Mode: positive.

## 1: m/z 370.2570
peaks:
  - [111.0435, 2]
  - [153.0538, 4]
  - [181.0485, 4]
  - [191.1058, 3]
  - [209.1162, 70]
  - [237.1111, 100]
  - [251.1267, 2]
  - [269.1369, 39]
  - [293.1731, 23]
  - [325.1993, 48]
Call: Main product ions: 325.1993 C18H29O5+, 293.1731 C17H25O4+, 269.1369 C14H21O5+, 209.1162 C12H17O3+. Ion formula probably C20H36NO5+. Confidence 0.58. Observed at 604 s.

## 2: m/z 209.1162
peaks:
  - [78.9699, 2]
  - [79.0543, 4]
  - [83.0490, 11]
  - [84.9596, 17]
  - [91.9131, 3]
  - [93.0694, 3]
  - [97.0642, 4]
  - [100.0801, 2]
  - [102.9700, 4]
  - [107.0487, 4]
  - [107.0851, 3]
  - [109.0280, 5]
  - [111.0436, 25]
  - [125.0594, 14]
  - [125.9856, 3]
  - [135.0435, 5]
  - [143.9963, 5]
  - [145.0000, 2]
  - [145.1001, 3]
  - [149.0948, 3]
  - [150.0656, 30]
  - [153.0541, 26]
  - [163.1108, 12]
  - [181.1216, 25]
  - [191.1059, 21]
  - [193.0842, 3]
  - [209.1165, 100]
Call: Fragment formulas: 191.1059 C12H15O2+, 181.1216 C11H17O2+, 153.0541 C8H9O3+, 111.0436 C6H7O2+. Composition C12H17O3+; not identified further. Confidence 0.99. Observed at 605 s.

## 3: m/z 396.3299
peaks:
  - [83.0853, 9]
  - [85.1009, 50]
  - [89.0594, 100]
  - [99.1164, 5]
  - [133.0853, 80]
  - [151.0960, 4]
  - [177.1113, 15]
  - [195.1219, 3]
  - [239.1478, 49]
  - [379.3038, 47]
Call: Tentatively 2-[2-[2-[2-(2-decoxyethoxy)ethoxy]ethoxy]ethoxy]ethanol, CCCCCCCCCCOCCOCCOCCOCCOCCO or a related isomer (C20H42O6, [M+NH4]+). Likely class: Organooxygen compounds. Confidence 0.51. Observed at 605 s.
Ranked candidates for C20H42O6 [M+NH4]+: 0.51 2-[2-[2-[2-(2-decoxyethoxy)ethoxy]ethoxy]ethoxy]ethanol, CCCCCCCCCCOCCOCCOCCOCCOCCO; 0.06 CCCCC(C)CCCCOCCOCCOCCOCCOCCO; 0.05 CCCCCCC(C)CCOCCOCCOCCOCCOCCO; 0.04 CC(C)CCCCCCCOCCOCCOCCOCCOCCO; 0.04 CCCCCC(C)CCCOCCOCCOCCOCCOCCO; 0.30 other

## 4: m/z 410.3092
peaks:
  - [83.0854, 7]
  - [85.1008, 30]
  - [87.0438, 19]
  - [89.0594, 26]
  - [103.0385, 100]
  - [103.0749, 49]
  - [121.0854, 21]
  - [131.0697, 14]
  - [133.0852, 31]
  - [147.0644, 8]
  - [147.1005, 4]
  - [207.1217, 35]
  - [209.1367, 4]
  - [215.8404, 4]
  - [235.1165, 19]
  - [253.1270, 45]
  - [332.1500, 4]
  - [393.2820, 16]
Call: Tentatively 2-[2-[2-[2-(2-decoxyethoxy)ethoxy]ethoxy]ethoxy]acetic acid, CCCCCCCCCCOCCOCCOCCOCCOCC(=O)O or a related isomer (C20H40O7, [M+NH4]+). Likely class: Carboxylic acids and derivatives. Confidence 0.62. Observed at 607 s.
Ranked candidates for C20H40O7 [M+NH4]+: 0.62 2-[2-[2-[2-(2-decoxyethoxy)ethoxy]ethoxy]ethoxy]acetic acid, CCCCCCCCCCOCCOCCOCCOCCOCC(=O)O; 0.38 other

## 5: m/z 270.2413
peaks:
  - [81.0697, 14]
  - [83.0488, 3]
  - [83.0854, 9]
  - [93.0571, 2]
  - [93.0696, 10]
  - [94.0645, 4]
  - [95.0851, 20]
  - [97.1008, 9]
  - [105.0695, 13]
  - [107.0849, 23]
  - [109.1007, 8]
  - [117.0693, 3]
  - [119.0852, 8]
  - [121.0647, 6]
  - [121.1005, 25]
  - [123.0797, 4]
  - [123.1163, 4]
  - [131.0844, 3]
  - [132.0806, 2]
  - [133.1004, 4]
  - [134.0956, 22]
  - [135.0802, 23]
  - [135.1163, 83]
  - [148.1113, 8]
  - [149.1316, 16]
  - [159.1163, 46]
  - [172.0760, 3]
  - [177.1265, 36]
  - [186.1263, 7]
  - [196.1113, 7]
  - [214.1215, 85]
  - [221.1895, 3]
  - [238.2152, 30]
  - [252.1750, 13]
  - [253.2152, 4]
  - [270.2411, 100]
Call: Ion C16H32NO2+, likely [M+H]+ of C16H31NO2; structure open. A better scan would help confirm this. Confidence 0.78. Observed at 608 s.

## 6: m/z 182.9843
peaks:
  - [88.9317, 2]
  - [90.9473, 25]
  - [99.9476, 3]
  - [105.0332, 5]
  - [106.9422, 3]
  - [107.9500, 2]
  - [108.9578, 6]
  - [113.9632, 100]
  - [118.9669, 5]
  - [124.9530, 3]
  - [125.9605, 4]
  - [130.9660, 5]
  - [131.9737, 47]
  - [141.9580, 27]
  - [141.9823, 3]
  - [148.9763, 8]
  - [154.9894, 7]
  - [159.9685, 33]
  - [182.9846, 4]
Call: Likely iron adduct ion: FeC5H7N2O2+. Confidence 0.91. Observed at 609 s.

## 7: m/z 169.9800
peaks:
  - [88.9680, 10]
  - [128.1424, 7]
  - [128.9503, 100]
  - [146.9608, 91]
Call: Likely inorganic or metal-containing ion. Confidence 0.80. Observed at 610 s.

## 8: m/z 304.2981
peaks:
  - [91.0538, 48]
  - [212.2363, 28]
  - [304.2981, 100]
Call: Benzododecinium, CCCCCCCCCCCC[N+](C)(C)Cc1ccccc1 or a close isomer (C21H38N, [M]+). Likely class: Benzene and substituted derivatives. Confidence 0.97. Observed at 610 s.
Ranked candidates for C21H38N [M]+: 0.97 Benzododecinium, CCCCCCCCCCCC[N+](C)(C)Cc1ccccc1; 0.03 other

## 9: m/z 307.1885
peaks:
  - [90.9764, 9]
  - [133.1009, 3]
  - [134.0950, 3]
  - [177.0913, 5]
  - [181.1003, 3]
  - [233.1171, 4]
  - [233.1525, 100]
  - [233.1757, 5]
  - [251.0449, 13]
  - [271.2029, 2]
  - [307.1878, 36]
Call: Ion formula probably C18H27O4+. A better scan would help confirm this. Confidence 0.88. Observed at 612 s.

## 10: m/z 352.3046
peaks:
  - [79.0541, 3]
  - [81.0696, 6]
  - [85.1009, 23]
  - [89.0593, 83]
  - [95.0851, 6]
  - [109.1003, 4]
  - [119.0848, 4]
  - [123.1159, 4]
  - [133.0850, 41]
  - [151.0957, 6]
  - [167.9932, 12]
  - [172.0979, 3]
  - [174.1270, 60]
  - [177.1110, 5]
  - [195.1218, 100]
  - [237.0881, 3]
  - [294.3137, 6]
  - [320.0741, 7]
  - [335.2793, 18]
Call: Mass differences fit NH3 to 335.2793. Low-mass fragments fit 151.0957 C6H15O4+, 133.0850 C6H13O3+, 95.0851 C7H11+, 89.0593 C4H9O2+, 85.1009 C6H13+, 81.0696 C6H9+. Commonly read as 133.0850 (polyethylene glycol unit), 89.0593 (polyethylene glycol unit), though other structures fit. Observed at 613 s.

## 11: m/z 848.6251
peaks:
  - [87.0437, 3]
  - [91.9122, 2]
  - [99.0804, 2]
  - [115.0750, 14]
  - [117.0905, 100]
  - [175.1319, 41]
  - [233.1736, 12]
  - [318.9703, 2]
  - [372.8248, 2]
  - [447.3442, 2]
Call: Main product ions: 175.1319 C9H19O3+, 117.0905 C6H13O2+, 115.0750 C6H11O2+. [M+NH4]+ of C42H86O15, probably CC(O)COC(C)COC(C)COC(C)COC(C)COC(C)COC(C)COC(C)COC(C)COC(C)COC(C)COC(C)COC(C)COC(C)CO. Likely class: Organooxygen compounds. Confidence 0.78. Observed at 615 s.
Ranked candidates for C42H86O15 [M+NH4]+: 0.78 CC(O)COC(C)COC(C)COC(C)COC(C)COC(C)COC(C)COC(C)COC(C)COC(C)COC(C)COC(C)COC(C)COC(C)CO; 0.22 other

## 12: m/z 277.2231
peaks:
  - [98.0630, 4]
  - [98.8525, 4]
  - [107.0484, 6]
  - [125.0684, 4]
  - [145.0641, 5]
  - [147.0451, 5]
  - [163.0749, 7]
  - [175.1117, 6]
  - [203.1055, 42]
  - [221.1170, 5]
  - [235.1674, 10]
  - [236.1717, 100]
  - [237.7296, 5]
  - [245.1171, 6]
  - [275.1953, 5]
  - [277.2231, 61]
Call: Ion formula probably C15H30N2NaO+. Another ion of the same compound would help confirm this. Much of the strong signal is not assigned to this ion. Observed at 617 s.

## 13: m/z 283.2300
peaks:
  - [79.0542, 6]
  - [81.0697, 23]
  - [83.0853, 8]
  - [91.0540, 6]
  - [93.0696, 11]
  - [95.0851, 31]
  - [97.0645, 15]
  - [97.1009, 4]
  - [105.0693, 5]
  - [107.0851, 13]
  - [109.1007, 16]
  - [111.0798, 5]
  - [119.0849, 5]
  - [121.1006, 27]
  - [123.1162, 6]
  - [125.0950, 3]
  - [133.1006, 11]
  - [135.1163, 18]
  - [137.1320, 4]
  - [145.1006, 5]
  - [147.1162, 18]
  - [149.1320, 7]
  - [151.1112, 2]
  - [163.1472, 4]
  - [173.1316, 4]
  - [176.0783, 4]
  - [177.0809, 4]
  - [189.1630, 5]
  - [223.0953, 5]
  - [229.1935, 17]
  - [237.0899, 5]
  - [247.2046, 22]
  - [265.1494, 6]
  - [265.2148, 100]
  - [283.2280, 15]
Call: Low-mass fragments fit 83.0853 C6H11+, 81.0697 C6H9+, 79.0542 C6H7+. Observed at 617 s.

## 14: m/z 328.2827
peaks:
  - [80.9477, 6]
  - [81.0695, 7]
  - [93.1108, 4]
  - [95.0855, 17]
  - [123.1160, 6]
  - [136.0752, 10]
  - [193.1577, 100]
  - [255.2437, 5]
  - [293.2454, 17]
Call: Fragments: 293.2454 C19H33O2+, 123.1160 C9H15+, 95.0855 C7H11+, 81.0695 C6H9+. Ion formula probably C19H38NO3+. Observed at 618 s.

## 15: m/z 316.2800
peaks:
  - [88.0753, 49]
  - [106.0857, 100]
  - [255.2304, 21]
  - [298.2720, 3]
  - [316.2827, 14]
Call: Low-mass fragments fit 106.0857 C4H12NO2+, 88.0753 C4H10NO+. Observed at 619 s.

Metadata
Source given for the study: environmental samples
MS platform: Q Exactive
Extract: solid phase extraction (PPL), methanol
Material: soil dissolved organic matter
Method: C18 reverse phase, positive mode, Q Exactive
Setting: Amazon rain-forest soil
Title: Soil DOM
Tags: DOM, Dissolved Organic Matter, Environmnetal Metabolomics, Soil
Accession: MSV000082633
